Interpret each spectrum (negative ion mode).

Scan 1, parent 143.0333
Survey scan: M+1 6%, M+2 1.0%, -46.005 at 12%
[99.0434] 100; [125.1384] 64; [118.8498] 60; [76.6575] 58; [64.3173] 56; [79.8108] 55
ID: Precursor loses CO2 to 99.0434. Ion formula probably C6H7O4-. Some main peaks are unassigned, so the spectrum may be mixed. Observed at 204 s. Energy setting: 30.

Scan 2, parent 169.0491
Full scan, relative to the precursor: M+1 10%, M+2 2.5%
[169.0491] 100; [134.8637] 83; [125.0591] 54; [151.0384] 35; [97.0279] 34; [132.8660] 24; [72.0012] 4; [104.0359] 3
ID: Precursor loses H2O to 151.0384, CO2 to 125.0591. Fragment formulas: 151.0384 C8H7O3-, 125.0591 C7H9O2-, 97.0279 C5H5O2-. Likely formula C8H10O4 ([M-H]-, ion C8H9O4-). Confidence 0.79. Observed at 249 s. Energy setting: 30.
Candidates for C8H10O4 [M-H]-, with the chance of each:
- cyclohex-4-ene-1,2-dicarboxylic acid, O=C(O)C1CC=CCC1C(=O)O 8%
- Ficifuranone B, CC1=C(CCC(=O)O)COC1=O 6%
- not listed 86%

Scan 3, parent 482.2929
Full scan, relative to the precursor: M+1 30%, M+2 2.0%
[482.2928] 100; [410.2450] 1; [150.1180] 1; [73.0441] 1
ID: Ion formula probably C26H44NO5S-. Observed at 276 s. Energy setting: 30.

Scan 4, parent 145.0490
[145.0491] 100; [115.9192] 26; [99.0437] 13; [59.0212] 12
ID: Precursor loses CH2O2 to 99.0437. Ion formula probably C6H9O4-. The spectrum may be mixed. Observed at 281 s. Energy setting: 30.

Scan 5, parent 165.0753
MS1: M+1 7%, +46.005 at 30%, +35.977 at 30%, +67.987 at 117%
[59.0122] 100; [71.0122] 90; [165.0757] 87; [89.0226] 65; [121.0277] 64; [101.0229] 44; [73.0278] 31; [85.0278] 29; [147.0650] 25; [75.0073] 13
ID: Precursor loses H2O to 147.0650. Peaks explained: 89.0226 C3H5O3-, 71.0122 C3H3O2-, 59.0122 C2H3O2-. [M-H]- of C6H14O5, probably Fucitol, CC(O)C(O)C(O)C(O)CO. Class: Organooxygen compounds. Confidence 0.72. Observed at 327 s. Energy setting: 30.
Candidates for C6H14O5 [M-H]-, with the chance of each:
- Fucitol, CC(O)C(O)C(O)C(O)CO 72%
- not listed 28%

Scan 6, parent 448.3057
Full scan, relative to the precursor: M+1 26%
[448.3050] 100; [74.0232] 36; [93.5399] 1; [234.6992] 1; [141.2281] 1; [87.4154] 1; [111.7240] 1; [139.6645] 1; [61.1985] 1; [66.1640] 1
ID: The ion is C26H42NO5-. Class: Steroids and steroid derivatives. This scan alone may not settle the call. Confidence 0.97. Observed at 332 s. Energy setting: 30.

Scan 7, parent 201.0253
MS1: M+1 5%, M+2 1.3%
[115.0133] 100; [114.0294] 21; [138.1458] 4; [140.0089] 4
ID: Fragments: 140.0089 C4H2N3O3-, 115.0133 C3H3N2O3-, 114.0294 C3H4N3O2-. Ion formula probably C5H5N4O5-. Confidence 0.67. Observed at 344 s. Energy setting: 30.
Candidates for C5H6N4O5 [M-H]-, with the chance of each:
- NC(=O)NC1=NC(=O)NC1(O)C(=O)O 8%
- 4-(carbamoylamino)-2,5-dioxoimidazolidine-4-carboxylic acid, NC(=O)NC1(C(=O)O)NC(=O)NC1=O 8%
- 4,5-dihydroxy-7,9-dihydro-3H-purine-2,6,8-trione, O=C1NC(=O)C2(O)NC(=O)NC2(O)N1 7%
- N-carbamoyl-4-hydroxy-2,5-dioxoimidazolidine-4-carboxamide, NC(=O)NC(=O)C1(O)NC(=O)NC1=O 6%
- (1,4,5-trihydroxy-6-oxopyrimidin-2-yl)urea, NC(=O)Nc1nc(O)c(O)c(=O)n1O 5%
- not listed 66%

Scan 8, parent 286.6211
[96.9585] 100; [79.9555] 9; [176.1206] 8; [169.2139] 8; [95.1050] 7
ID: Likely inorganic or metal-containing ion. Confidence 0.65. The spectrum may be mixed. Observed at 346 s. Energy setting: 30.

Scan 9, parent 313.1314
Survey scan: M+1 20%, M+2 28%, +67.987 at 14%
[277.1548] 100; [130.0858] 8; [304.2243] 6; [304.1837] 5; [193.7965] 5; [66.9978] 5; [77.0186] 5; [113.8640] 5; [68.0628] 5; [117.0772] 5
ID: Precursor loses HCl to 277.1548. Tentatively H-Phe-Leu-OH, CC(C)CC(NC(=O)C(N)Cc1ccccc1)C(=O)O or a related isomer (C15H22N2O3, [M+Cl]-). Class: Carboxylic acids and derivatives. This scan alone may not settle the call. Confidence 0.56. Observed at 348 s. Energy setting: 30.
Candidates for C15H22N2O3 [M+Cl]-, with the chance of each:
- H-Phe-Leu-OH, CC(C)CC(NC(=O)C(N)Cc1ccccc1)C(=O)O 15%
- Phenylalanylisoleucine, CCC(C)C(NC(=O)C(N)Cc1ccccc1)C(=O)O 14%
- not listed 71%

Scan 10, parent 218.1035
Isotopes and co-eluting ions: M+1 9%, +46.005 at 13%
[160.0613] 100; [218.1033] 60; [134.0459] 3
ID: Likely formula C10H13N5O ([M-H]-, ion C10H12N5O-). Confidence 0.81. Observed at 364 s. Energy setting: 30.
Candidates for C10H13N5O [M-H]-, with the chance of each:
- Zeatin, CC(=CCNc1nc[nH]c2ncnc1-2)CO 18%
- not listed 82%

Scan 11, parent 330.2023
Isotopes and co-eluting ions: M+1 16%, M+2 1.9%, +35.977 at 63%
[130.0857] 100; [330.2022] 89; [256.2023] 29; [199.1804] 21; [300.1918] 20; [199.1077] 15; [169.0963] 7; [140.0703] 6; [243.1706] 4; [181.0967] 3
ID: Precursor loses CH2O to 300.1918, C2H2O3 to 256.2023. Fragments: 199.1804 C11H23N2O-, 130.0857 C6H12NO2-. Tentatively Ser-Leu-Ile, CCC(C)C(NC(=O)C(CC(C)C)NC(=O)C(N)CO)C(=O)O or a related isomer (C15H29N3O5, [M-H]-). Class: Carboxylic acids and derivatives. Confidence 0.51. Observed at 421 s. Energy setting: 30.
Candidates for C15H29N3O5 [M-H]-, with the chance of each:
- Ser-Leu-Leu, CC(C)CC(NC(=O)C(CC(C)C)NC(=O)C(N)CO)C(=O)O 6%
- Ser-Ile-Leu, CCC(C)C(NC(=O)C(N)CO)C(=O)NC(CC(C)C)C(=O)O 5%
- Ser-Ile-Ile, CCC(C)C(NC(=O)C(NC(=O)C(N)CO)C(C)CC)C(=O)O 4%
- Ser-Leu-Ile, CCC(C)C(NC(=O)C(CC(C)C)NC(=O)C(N)CO)C(=O)O 4%
- not listed 81%

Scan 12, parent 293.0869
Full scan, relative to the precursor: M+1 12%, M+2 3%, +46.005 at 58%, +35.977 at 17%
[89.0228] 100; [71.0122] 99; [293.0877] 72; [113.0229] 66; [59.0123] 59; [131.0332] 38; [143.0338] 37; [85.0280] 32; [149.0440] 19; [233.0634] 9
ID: Precursor loses C6H10O5 to 131.0332, C6H12O6 to 113.0229. Peaks explained: 113.0229 C5H5O3-, 89.0228 C3H5O3-, 71.0122 C3H3O2-. Likely formula C11H18O9 ([M-H]-, ion C11H17O9-). Confidence 0.82. Observed at 422 s. Energy setting: 30.

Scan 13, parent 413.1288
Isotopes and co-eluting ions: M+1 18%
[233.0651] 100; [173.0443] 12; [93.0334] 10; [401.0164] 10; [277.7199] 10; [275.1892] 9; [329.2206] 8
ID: Precursor loses C6H12O6 to 233.0651. Candidate ion formulas, none certain: C15H25O13- (58% of fragment height); C16H21N4O9- (58% of fragment height). Assuming C15H25O13-: main product ions: 233.0651 C9H13O7-, 173.0443 C7H9O5-, 93.0334 C6H5O-. Observed at 462 s. Energy setting: 30.

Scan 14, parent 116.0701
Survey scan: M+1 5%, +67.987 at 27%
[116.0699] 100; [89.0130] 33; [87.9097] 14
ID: Ion formula probably C5H10NO2-. May be an in-source fragment. Observed at 475 s. Energy setting: 30.

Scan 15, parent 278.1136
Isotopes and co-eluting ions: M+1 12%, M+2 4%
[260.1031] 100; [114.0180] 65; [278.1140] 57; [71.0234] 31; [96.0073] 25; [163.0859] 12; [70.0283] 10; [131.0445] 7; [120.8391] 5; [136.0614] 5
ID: Precursor loses H2O to 260.1031. Tentatively Phe-Asn, NC(=O)CC(NC(=O)C(N)Cc1ccccc1)C(=O)O or a related isomer (C13H17N3O4, [M-H]-). Class: Carboxylic acids and derivatives. Confidence 0.61. Observed at 491 s. Energy setting: 30.
Candidates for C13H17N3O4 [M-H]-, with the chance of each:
- Phe-Asn, NC(=O)CC(NC(=O)C(N)Cc1ccccc1)C(=O)O 61%
- not listed 39%

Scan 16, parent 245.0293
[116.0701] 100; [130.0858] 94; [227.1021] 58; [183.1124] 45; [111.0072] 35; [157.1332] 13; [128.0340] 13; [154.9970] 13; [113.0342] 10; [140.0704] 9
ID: Ion formula probably C9H9O8-. This scan alone may not settle the call. Some main peaks are unassigned, so the spectrum may be mixed. The spectrum may be mixed. Observed at 495 s. Energy setting: 30.

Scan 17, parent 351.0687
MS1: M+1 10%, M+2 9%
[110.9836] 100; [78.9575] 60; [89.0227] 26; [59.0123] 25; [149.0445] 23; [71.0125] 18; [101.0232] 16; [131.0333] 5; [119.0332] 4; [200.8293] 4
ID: Candidate ion formulas, none certain: C9H20O12P- (81% of fragment height); C10H16N4O8P- (81% of fragment height). If right, neutral C9H21O12P, [M-H]-. Assuming C9H20O12P-: main product ions: 110.9836 CH4O4P-, 78.9575 O3P-. Observed at 499 s. Energy setting: 30.

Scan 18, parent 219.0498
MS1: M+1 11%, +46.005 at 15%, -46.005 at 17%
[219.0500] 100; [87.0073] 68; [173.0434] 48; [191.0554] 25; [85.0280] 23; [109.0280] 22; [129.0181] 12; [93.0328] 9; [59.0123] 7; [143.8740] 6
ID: Precursor loses CH2O2 to 173.0434, C5H8O4 to 87.0073. Fragment formulas: 173.0434 C7H9O5-, 87.0073 C3H3O3-. Ion formula probably C8H11O7-. Confidence 0.89. Observed at 507 s. Energy setting: 30.

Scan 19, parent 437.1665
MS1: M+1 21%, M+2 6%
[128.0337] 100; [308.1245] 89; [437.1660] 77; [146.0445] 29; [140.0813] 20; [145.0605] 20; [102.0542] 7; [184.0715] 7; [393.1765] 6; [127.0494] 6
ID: Precursor loses C5H7NO3 to 308.1245. By mass alone: 102.0542 C4H8NO2-. Candidate ion formulas, none certain: C19H25N4O8- (90% of fragment height). Observed at 526 s. Energy setting: 30.

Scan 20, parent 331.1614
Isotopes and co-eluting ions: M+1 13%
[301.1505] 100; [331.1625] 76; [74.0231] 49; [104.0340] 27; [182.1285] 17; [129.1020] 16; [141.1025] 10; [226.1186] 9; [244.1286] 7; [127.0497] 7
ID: Precursor loses CH2O to 301.1505. By mass alone: 104.0340 C3H6NO3-, 74.0231 C2H4NO2-. Commonly read as 74.0231 (glycinate), though other structures fit. Observed at 530 s. Energy setting: 30.

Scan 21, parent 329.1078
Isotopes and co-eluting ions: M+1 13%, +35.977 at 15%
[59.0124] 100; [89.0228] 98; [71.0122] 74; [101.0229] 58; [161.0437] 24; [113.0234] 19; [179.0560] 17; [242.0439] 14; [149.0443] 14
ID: Precursor loses C6H12O6 to 149.0443. Fragments: 89.0228 C3H5O3-, 59.0124 C2H3O2-. Likely formula C11H22O11 ([M-H]-, ion C11H21O11-). Confidence 0.83. Observed at 544 s. Energy setting: 30.
Candidates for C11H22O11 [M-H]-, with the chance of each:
- OCC(O)C(OC1OC(CO)C(O)C(O)C1O)C(O)C(O)O 14%
- OCC1OC(OCC(O)C(O)C(O)C(O)O)C(O)C(O)C1O 4%
- OCC(O)C(O)C(O)C(O)OC1OC(CO)C(O)C(O)C1O (in silico) 4%
- not listed 78%

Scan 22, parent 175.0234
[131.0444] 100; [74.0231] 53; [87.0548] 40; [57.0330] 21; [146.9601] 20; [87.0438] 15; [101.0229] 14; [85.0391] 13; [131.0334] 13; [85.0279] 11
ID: Ion formula probably C6H7O6-. This scan alone may not settle the call. Some main peaks are unassigned, so the spectrum may be mixed. The spectrum may be mixed. Observed at 545 s. Energy setting: 30.

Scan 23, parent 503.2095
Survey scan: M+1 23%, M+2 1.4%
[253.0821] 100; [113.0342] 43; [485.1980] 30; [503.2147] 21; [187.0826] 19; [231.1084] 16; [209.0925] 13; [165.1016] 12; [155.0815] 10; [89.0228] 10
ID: Precursor loses H2O to 485.1980. By mass alone: 89.0228 C3H5O3-. Observed at 563 s. Energy setting: 30.

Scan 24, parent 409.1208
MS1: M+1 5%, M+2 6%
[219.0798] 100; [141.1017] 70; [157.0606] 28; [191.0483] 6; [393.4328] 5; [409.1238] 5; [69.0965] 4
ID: Candidate ion formulas, none certain: C22H21N2O4S- (86% of fragment height); C18H21N2O9- (86% of fragment height). Observed at 581 s. Energy setting: 30.

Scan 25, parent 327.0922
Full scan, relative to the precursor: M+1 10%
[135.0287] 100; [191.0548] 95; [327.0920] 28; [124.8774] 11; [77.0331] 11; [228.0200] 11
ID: Main product ions: 191.0548 C7H11O6-, 135.0287 C4H7O5-. Ion formula probably C11H19O11-. Confidence 0.51. Observed at 584 s. Energy setting: 30.

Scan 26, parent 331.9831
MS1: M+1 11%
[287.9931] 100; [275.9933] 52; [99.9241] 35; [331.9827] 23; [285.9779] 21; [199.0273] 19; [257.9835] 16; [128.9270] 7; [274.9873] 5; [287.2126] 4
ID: Precursor loses CO2 to 287.9931, CH2O2 to 285.9779, C2H2O3 to 257.9835. Observed at 599 s. Energy setting: 30.

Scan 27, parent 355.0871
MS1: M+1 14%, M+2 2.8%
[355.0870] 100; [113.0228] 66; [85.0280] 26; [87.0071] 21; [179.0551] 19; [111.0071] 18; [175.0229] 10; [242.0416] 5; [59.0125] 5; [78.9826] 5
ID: Precursor loses C6H8O6 to 179.0551, C6H12O6 to 175.0229. Fragment formulas: 179.0551 C6H11O6-, 113.0228 C5H5O3-, 87.0071 C3H3O3-, 85.0280 C4H5O2-. Likely formula C12H20O12 ([M-H]-, ion C12H19O12-). Confidence 0.83. Observed at 604 s. Energy setting: 30.

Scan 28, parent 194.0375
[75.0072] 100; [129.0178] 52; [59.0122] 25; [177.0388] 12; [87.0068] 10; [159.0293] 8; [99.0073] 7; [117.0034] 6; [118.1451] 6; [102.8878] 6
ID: Ion formula probably C6H9O7-. What was isolated is the M+1 isotope of that ion. Confidence 0.56. Observed at 611 s. Energy setting: 30.

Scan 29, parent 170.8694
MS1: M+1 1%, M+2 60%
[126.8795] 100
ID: Likely inorganic or metal-containing ion. Confidence 0.65. Observed at 726 s. Energy setting: 30.

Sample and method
Source: Homo sapiens
Mass spectrometer: Thermo Q Exactive Plus Orbitrap
Material: jejunum lumen supernatant
Time: time point 8
Method: HILIC, negative mode
Sample: factor: Time point 8
Study: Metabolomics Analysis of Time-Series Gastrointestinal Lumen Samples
